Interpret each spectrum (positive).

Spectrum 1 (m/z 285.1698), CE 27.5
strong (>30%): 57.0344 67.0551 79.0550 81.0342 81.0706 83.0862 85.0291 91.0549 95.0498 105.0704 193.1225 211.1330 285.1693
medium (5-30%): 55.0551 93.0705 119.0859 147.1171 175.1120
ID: Likely formula C15H24O5 ([M+H]+, ion C15H25O5+).
Structure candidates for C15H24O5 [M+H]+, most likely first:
O=C(CCCCCCCc1ccco1)OCC(O)CO (in silico), p=0.11
CCC=CCC1C(=O)CCC1CC(=O)OCC(O)CO, p=0.10
none of these, p=0.79
Peaks:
285.1693: C15H25O5+ (precursor)
211.1330: C12H19O3+ (loss of C3H6O2)
193.1225: C12H17O2+ (loss of C3H8O3)
175.1120: C12H15O+
147.1171: C11H15+
119.0859: C9H11+
105.0704: C8H9+
95.0498: C6H7O+
93.0705: C7H9+
91.0549: C7H7+
85.0291: C4H5O2+
83.0862: C6H11+
81.0706: C6H9+
81.0342: C5H5O+
79.0550: C6H7+
67.0551: C5H7+
57.0344: C3H5O+
55.0551: C4H7+

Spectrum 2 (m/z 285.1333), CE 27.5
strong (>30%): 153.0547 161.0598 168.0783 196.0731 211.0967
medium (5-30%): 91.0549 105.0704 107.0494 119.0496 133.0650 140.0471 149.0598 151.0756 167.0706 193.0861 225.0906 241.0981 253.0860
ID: Likely formula C14H20O6 ([M+H]+, ion C14H21O6+).
Peaks:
211.0967: C11H15O4+ (loss of C3H6O2)
196.0731: C10H12O4+•
193.0861: C11H13O3+ (loss of C3H8O3)
168.0783: C9H12O3+•
167.0706: C9H11O3+
153.0547: C8H9O3+
151.0756: C9H11O2+
149.0598: C9H9O2+
140.0471: C7H8O3+•
133.0650: C9H9O+
119.0496: C8H7O+
107.0494: C7H7O+
105.0704: C8H9+
91.0549: C7H7+

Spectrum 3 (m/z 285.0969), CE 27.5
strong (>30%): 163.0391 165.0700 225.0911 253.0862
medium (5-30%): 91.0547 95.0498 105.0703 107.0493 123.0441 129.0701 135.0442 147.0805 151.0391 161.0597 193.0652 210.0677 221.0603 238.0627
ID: Tentative composition C13H17O7+. Much of the strong signal is not assigned to this ion.

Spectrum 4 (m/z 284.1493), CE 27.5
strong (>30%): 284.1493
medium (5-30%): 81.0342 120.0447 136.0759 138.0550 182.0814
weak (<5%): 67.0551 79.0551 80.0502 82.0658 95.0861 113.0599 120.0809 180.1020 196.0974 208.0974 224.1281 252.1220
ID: Likely formula C14H21NO5 ([M+H]+, ion C14H22NO5+).
Peaks:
284.1493: C14H22NO5+ (precursor)
224.1281: C12H18NO3+ (loss of C2H4O2)
208.0974: C11H14NO3+ (loss of C3H8O2)
196.0974: C10H14NO3+ (loss of C4H8O2)
182.0814: C9H12NO3+
180.1020: C10H14NO2+
138.0550: C7H8NO2+
136.0759: C8H10NO+
120.0809: C8H10N+
120.0447: C7H6NO+
113.0599: C6H9O2+
95.0861: C7H11+
82.0658: C5H8N+
81.0342: C5H5O+
80.0502: C5H6N+
79.0551: C6H7+
67.0551: C5H7+

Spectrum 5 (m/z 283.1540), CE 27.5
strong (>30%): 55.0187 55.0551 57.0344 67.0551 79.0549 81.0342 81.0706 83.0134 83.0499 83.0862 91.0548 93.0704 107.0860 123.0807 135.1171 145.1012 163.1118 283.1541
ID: Likely formula C15H22O5 ([M+H]+, ion C15H23O5+).
Peaks:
283.1541: C15H23O5+ (precursor)
163.1118: C11H15O+
145.1012: C11H13+
135.1171: C10H15+
123.0807: C8H11O+
107.0860: C8H11+
93.0704: C7H9+
91.0548: C7H7+
83.0862: C6H11+
83.0499: C5H7O+
83.0134: C4H3O2+
81.0706: C6H9+
81.0342: C5H5O+
79.0549: C6H7+
67.0551: C5H7+
57.0344: C3H5O+
55.0551: C4H7+
55.0187: C3H3O+

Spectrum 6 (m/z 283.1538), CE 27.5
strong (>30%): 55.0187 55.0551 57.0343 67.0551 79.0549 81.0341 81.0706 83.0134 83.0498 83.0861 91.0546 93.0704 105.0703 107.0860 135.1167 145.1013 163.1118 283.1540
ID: Likely formula C15H22O5 ([M+H]+, ion C15H23O5+).
Peaks:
283.1540: C15H23O5+ (precursor)
163.1118: C11H15O+
145.1013: C11H13+
135.1167: C10H15+
107.0860: C8H11+
105.0703: C8H9+
93.0704: C7H9+
91.0546: C7H7+
83.0861: C6H11+
83.0498: C5H7O+
83.0134: C4H3O2+
81.0706: C6H9+
81.0341: C5H5O+
79.0549: C6H7+
67.0551: C5H7+
57.0343: C3H5O+
55.0551: C4H7+
55.0187: C3H3O+

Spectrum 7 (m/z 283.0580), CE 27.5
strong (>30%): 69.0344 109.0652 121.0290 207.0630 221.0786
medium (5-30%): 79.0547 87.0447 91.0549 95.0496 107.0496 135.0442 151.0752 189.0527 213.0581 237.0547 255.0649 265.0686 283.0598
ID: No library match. No formula scored well. Small ions: 109.0652 C7H9O+, 107.0496 C7H7O+, 95.0496 C6H7O+, 91.0549 C7H7+, 87.0447 C4H7O2+, 79.0547 C6H7+.

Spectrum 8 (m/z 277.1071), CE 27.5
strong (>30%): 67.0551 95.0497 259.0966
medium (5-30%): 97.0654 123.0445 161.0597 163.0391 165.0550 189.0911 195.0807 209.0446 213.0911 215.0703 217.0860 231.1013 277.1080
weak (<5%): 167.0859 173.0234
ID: Likely formula C15H16O5 ([M+H]+, ion C15H17O5+).
Peaks:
277.1080: C15H17O5+ (precursor)
259.0966: C15H15O4+ (loss of H2O)
231.1013: C14H15O3+ (loss of CH2O2)
217.0860: C13H13O3+ (loss of C2H4O2)
215.0703: C13H11O3+ (loss of C2H6O2)
213.0911: C14H13O2+ (loss of CH2O2 + H2O)
209.0446: C10H9O5+ (loss of C5H8)
195.0807: C14H11O+ (loss of CH6O4)
189.0911: C12H13O2+ (loss of C3H4O3)
167.0859: C13H11+
165.0550: C9H9O3+
163.0391: C9H7O3+
161.0597: C10H9O2+
123.0445: C7H7O2+
97.0654: C6H9O+
95.0497: C6H7O+
67.0551: C5H7+

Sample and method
Species named by the depositors: Nyssa sinensis
MS platform: Q Exactive
Title: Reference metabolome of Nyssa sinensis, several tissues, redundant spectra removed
